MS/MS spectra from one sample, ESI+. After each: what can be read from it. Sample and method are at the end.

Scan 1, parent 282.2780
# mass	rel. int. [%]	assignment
95.0855	11.2	C7H11+ (loss of C11H25NO)
97.1012	15.9	C7H13+ (loss of C11H23NO)
100.0757	6.7	C5H10NO+ (loss of C13H26)
109.1012	8.9	C8H13+ (loss of C10H23NO)
111.0805	5.5	C7H11O+ (loss of C11H25N)
111.1168	11.3	C8H15+ (loss of C10H21NO)
114.0913	11.8	C6H12NO+ (loss of C12H24)
121.1012	7.8	C9H13+ (loss of C9H23NO)
123.1168	5.6	C9H15+ (loss of C9H21NO)
125.0960	4.9	C8H13O+ (loss of C10H23N)
128.1069	9.5	C7H14NO+ (loss of C11H22)
135.1168	13.1	C10H15+ (loss of C8H21NO)
139.1116	4.9	C9H15O+ (loss of C9H21N)
142.1225	6.8	C8H16NO+ (loss of C10H20)
149.1324	11.4	C11H17+ (loss of C7H19NO)
156.1382	5.1	C9H18NO+ (loss of C9H18)
163.1480	7.8
177.1636	5.0
191.1792	4.2
247.2419	35.5	C18H31+ (loss of H2O + NH3)
265.2524	31.7	C18H33O+ (loss of NH3)
282.2790	100.0	C18H36NO+ precursor
Best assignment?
A weak lead: FA 18:1 amide, C18H35NO, [M+H]+. Eluted at 3504 s.

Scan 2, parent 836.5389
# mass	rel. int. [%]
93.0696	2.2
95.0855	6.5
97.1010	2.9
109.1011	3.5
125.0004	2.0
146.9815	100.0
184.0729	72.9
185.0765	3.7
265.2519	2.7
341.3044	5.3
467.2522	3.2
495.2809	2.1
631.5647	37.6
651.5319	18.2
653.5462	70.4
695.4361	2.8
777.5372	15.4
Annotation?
Ion formula probably C46H79NO10P+. Eluted at 3478 s.

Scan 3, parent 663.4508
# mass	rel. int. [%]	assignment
439.2029	14.4	C26H32O4P+
495.2649	100.0	C30H40O4P+ (loss of C12H24)
551.3281	68.7	C34H48O4P+ (loss of C8H16)
607.3903	17.2	C38H56O4P+ (loss of C4H8)
Which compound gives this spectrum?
[M+H]+ of C42H63O4P, probably Tris(2,4-di-tert-butylphenyl)phosphate, CC(C)(C)c1ccc(OP(=O)(Oc2ccc(C(C)(C)C)cc2C(C)(C)C)Oc2ccc(C(C)(C)C)cc2C(C)(C)C)c(C(C)(C)C)c1. Likely class: Organic phosphoric acids and derivatives. Eluted at 3501 s.
Chance of each structure for C42H63O4P [M+H]+: 0.80 Tris(2,4-di-tert-butylphenyl)phosphate, CC(C)(C)c1ccc(OP(=O)(Oc2ccc(C(C)(C)C)cc2C(C)(C)C)Oc2ccc(C(C)(C)C)cc2C(C)(C)C)c(C(C)(C)C)c1; 0.04 tris(3,5-ditert-butylphenyl) phosphate, CC(C)(C)c1cc(OP(=O)(Oc2cc(C(C)(C)C)cc(C(C)(C)C)c2)Oc2cc(C(C)(C)C)cc(C(C)(C)C)c2)cc(C(C)(C)C)c1; 0.16 other

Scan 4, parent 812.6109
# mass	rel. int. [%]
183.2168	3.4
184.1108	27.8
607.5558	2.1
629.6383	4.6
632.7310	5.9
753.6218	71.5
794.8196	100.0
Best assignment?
Ion formula probably C44H88NNaO8P+. Some main peaks are unassigned, so the spectrum may be mixed. Eluted at 3451 s.

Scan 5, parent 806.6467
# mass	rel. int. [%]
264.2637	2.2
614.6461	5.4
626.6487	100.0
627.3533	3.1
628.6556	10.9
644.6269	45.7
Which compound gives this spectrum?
Ion formula C48H88NO8+; adduct and structure open. A better scan would help confirm this. Eluted at 3499 s.

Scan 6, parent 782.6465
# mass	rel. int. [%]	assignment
184.0333	3.5
588.1685	2.9
590.5948	5.7
600.6849	12.2
601.6595	27.0
602.5989	100.0
604.6842	3.7
618.9916	3.5
619.7413	7.6
620.6964	40.0
639.5764	2.6
723.5789	5.3	C43H79O8+ (loss of C3H9N)
764.6779	4.2
Identity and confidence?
Ion formula probably C46H88NO8+. A better scan would help confirm this. Eluted at 3509 s.

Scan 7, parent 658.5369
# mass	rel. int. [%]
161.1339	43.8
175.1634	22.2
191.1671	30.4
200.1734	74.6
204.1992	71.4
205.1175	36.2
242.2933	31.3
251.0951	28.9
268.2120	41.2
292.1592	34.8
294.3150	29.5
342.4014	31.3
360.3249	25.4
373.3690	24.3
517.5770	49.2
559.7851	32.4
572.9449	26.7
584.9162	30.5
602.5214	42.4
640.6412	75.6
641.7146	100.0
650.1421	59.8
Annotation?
Ion formula probably C41H72NO5+. A better scan would help confirm this. Eluted at 3481 s.

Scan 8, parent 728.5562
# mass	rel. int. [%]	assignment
292.3122	2.4
339.2084	22.1	C19H32O3P+
390.3027	100.0
587.7058	2.5
710.6108	14.5
Identity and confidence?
Likely the lipid PE 36:1 (C41H80NO8P, [M+H-H2O]+). Eluted at 3454 s.

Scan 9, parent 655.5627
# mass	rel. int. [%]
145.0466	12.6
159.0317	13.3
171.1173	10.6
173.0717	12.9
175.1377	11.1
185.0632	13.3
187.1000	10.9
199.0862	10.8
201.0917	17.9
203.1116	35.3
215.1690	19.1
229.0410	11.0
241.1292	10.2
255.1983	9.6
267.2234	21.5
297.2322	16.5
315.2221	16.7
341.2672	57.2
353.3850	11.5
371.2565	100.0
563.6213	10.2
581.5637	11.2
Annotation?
Ion formula C43H75O4+; adduct and structure open. A better scan would help confirm this. Eluted at 3489 s.

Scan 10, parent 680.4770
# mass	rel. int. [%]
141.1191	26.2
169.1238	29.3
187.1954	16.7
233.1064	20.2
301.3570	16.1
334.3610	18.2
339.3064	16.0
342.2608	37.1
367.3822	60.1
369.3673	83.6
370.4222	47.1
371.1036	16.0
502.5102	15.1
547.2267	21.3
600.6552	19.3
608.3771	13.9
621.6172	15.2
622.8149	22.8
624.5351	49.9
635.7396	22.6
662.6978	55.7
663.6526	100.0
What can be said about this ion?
Ion formula probably C42H67NO4P+. This ion alone may not settle the call. Eluted at 3503 s.

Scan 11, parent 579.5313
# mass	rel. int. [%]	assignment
95.0855	100.0	C7H11+
97.1011	29.1	C7H13+
109.1011	62.2	C8H13+
111.1168	10.4	C8H15+
123.1166	25.8	C9H15+
137.1321	8.1	C10H17+
151.1479	2.9
165.1635	2.1
239.2364	3.1
579.5325	7.5	C37H71O4+ precursor
What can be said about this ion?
Ion formula probably C37H71O4+. Eluted at 3486 s.

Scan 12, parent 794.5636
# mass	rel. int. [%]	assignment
91.0541	2.9
95.0854	4.6	C7H11+
97.1011	2.3
105.0698	2.3
109.1009	3.0
119.0856	2.8
121.1008	2.1
123.1165	2.1
184.0729	10.9	C5H15NO4P+
185.0764	2.4
186.0771	4.2
252.2679	8.8	C17H34N+
264.2682	100.0	C18H34N+
282.2787	8.3	C18H36NO+
341.3048	3.2
368.3880	2.2
616.6353	3.3
632.6325	3.0
653.5490	33.3	C43H73O4+ (loss of C2H8NO4P)
Annotation?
Ion formula probably C45H81NO8P+. Likely class: Glycerophospholipids. Eluted at 3466 s.

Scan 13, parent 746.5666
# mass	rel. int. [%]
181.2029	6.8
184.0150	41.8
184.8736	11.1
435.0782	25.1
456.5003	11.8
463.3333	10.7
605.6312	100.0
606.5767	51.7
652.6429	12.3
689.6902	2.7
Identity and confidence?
Ion formula probably C41H81NO8P+. A better scan would help confirm this. Some main peaks are unassigned, so the spectrum may be mixed. Eluted at 3495 s.

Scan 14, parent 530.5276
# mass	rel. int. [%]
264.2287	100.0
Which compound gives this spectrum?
Ion formula probably C36H68NO+. A better scan would help confirm this. Some main peaks are unassigned, so the spectrum may be mixed. Eluted at 3516 s.

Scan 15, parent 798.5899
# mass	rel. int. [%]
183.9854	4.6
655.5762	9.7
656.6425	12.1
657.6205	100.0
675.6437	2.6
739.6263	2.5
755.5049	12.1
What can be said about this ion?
Ion formula probably C45H83NO8P+. The selected precursor is its M+2 isotope peak. Eluted at 3508 s.

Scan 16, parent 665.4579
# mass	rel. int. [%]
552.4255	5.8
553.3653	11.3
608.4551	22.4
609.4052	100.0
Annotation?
[M+H]+ of C42H63O4P; best candidate, uncertain: Tris(2,4-di-tert-butylphenyl)phosphate, CC(C)(C)c1ccc(OP(=O)(Oc2ccc(C(C)(C)C)cc2C(C)(C)C)Oc2ccc(C(C)(C)C)cc2C(C)(C)C)c(C(C)(C)C)c1. The selected precursor is its M+2 isotope peak. Eluted at 3505 s.

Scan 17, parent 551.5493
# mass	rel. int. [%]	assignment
267.2792	30.9	C17H35N2+
268.2632	98.6	C17H34NO+
281.2948	30.9	C18H37N2+
282.2789	98.9	C18H36NO+
285.2898	51.0	C17H37N2O+
295.3106	29.9	C19H39N2+
296.2945	100.0	C19H38NO+
299.3051	47.9	C18H39N2O+
309.3259	29.9	C20H41N2+
310.3101	99.2	C20H40NO+
313.3210	46.2	C19H41N2O+
327.3366	46.6	C20H43N2O+
495.2662	2.8
533.5394	3.0
551.5527	10.6	C35H71N2O2+ precursor
Best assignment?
[M+H]+ of C35H70N2O2; a weak lead is N-[2-(hexadecanoylamino)ethyl]heptadecanamide, CCCCCCCCCCCCCCCCC(=O)NCCNC(=O)CCCCCCCCCCCCCCC or something close to it. Likely class: Fatty Acyls. Eluted at 3495 s.
Chance of each structure for C35H70N2O2 [M+H]+: 0.56 N-[2-(hexadecanoylamino)ethyl]heptadecanamide, CCCCCCCCCCCCCCCCC(=O)NCCNC(=O)CCCCCCCCCCCCCCC; 0.08 N-[3-(hexadecanoylamino)propyl]hexadecanamide, CCCCCCCCCCCCCCCC(=O)NCCCNC(=O)CCCCCCCCCCCCCCC; 0.36 other

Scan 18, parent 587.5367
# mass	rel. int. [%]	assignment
91.0541	20.7	C7H7+
93.0697	45.4	C7H9+
95.0854	100.0	C7H11+
97.0646	27.1	C6H9O+
97.1010	34.6	C7H13+
105.0697	18.6	C8H9+
107.0853	36.5	C8H11+
109.1011	63.7	C8H13+
111.1169	15.7	C8H15+
119.0852	29.1	C9H11+
121.1009	64.3	C9H13+
123.0800	8.9	C8H11O+
123.1166	25.2	C9H15+
133.1009	33.4	C10H13+
135.1165	45.3	C10H15+
137.0960	8.8	C9H13O+
147.1167	16.9	C11H15+
149.1319	17.5	C11H17+
161.1322	13.1	C12H17+
305.2831	27.7	C21H37O+
569.5308	11.4	C39H69O2+ (loss of H2O)
587.5392	36.5	C39H71O3+ precursor
What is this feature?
Ion formula probably C39H71O3+. Eluted at 3471 s.

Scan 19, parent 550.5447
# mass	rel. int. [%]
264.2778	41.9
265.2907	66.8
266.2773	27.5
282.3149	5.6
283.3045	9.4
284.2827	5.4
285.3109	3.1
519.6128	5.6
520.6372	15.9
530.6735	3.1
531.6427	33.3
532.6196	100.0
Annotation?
Ion formula probably C36H70NO2+. The selected precursor is its M+2 isotope peak. Eluted at 3517 s.

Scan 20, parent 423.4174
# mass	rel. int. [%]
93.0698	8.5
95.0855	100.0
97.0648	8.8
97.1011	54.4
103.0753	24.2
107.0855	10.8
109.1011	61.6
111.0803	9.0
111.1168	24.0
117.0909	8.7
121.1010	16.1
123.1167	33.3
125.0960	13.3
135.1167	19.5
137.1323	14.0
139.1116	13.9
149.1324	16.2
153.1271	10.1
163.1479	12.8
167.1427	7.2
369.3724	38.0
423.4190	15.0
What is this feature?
Formula candidates: C28H55O2+ (score 0.84, explains 100%). Under C28H55O2+: fragment formulas: 369.3724 C24H49O2+, 167.1427 C11H19O+, 163.1479 C12H19+, 153.1271 C10H17O+, 149.1324 C11H17+, 139.1116 C9H15O+, 137.1323 C10H17+, 135.1167 C10H15+, 125.0960 C8H13O+, 123.1167 C9H15+, 121.1010 C9H13+, 117.0909 C6H13O2+, 111.1168 C8H15+, 111.0803 C7H11O+, 109.1011 C8H13+, 107.0855 C8H11+, 103.0753 C5H11O2+, 97.1011 C7H13+, 97.0648 C6H9O+, 95.0855 C7H11+, 93.0698 C7H9+. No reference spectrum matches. Eluted at 3471 s.

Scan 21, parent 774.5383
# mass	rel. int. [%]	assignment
414.2733	8.3	C20H42NNaO4P+
481.2144	6.0
633.5901	18.7
651.4966	11.6
731.4945	100.0	C41H73NaO7P+ (loss of C2H5N)
732.4438	3.0
Identity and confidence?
Likely formula C43H78NO7P ([M+Na]+, ion C43H78NNaO7P+). Likely class: Glycerophospholipids. Eluted at 3474 s.

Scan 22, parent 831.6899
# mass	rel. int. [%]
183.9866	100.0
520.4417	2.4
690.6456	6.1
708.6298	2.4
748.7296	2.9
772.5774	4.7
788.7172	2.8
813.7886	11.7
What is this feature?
Ion formula probably C47H96N2O7P+. A better scan would help confirm this. Eluted at 3524 s.

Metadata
Sample origin: Mus musculus
MS platform: LTQ Orbitrap Velos
Preparation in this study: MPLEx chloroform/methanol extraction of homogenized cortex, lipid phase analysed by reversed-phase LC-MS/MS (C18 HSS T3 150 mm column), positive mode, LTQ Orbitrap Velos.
Study design: Lipidomics of C57BL/6J mouse cortex after infection with wild-type West Nile virus, an E218A mutant, or mock inoculation with PBS. Samples were collected at 1, 2, 4 and 6 days after infection with 5 mice per group.
Extract: MPLEx chloroform/methanol, lipid phase
Method: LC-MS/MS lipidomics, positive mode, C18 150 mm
Time: 1 days
Treatment: wild-type West Nile virus
Strain: C57BL/6J
Material: brain cortex
Title: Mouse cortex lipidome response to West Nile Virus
Keywords: omics, lipidomics, WNV
Repository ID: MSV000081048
